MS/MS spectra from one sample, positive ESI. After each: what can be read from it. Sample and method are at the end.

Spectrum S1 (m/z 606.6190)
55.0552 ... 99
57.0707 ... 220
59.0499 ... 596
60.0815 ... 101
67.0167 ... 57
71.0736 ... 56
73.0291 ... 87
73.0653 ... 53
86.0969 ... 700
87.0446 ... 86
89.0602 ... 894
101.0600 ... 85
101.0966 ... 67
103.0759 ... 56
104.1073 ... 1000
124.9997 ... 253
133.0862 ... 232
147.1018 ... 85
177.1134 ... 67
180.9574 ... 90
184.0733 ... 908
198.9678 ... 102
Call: Low-mass fragments fit 104.1073 C5H14NO+, 89.0602 C4H9O2+, 87.0446 C4H7O2+, 86.0969 C5H12N+, 73.0291 C3H5O2+, 60.0815 C3H10N+, 59.0499 C3H7O+, 57.0707 C4H9+, 55.0552 C4H7+. Commonly read as 104.1073 (choline), 89.0602 (polyethylene glycol unit), though other structures fit. RT 6.8 min.

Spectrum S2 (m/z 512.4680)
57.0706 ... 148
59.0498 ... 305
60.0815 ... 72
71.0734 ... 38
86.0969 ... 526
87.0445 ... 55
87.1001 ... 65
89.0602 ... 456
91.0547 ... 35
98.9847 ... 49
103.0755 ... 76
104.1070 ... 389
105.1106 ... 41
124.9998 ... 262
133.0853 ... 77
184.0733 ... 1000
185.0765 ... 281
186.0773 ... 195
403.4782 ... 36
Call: Low-mass fragments fit 104.1070 C5H14NO+, 89.0602 C4H9O2+, 87.0445 C4H7O2+, 86.0969 C5H12N+, 60.0815 C3H10N+, 59.0498 C3H7O+, 57.0706 C4H9+. Commonly read as 104.1070 (choline), 89.0602 (polyethylene glycol unit), though other structures fit. RT 6.8 min.

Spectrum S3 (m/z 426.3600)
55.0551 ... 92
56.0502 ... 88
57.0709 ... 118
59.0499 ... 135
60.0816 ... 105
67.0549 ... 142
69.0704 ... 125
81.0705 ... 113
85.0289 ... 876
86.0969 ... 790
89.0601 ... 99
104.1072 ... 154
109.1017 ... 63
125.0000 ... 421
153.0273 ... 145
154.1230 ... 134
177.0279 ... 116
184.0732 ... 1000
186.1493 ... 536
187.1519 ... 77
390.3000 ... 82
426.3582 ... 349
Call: Low-mass fragments fit 109.1017 C8H13+, 104.1072 C5H14NO+, 89.0601 C4H9O2+, 86.0969 C5H12N+, 85.0289 C4H5O2+, 81.0705 C6H9+, 69.0704 C5H9+, 67.0549 C5H7+, 60.0816 C3H10N+, 59.0499 C3H7O+, 57.0709 C4H9+, 56.0502 C3H6N+, 55.0551 C4H7+. Commonly read as 104.1072 (choline), 85.0289 (the acylcarnitine marker), though other structures fit. RT 6.8 min.

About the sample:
Sample origin: Papio
Mass spectrometer: Q Exactive
Preparation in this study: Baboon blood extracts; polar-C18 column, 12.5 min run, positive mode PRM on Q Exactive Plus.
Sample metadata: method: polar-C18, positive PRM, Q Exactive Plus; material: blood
Title: Massive UTEP BB Pos PRM 04192019
Accession: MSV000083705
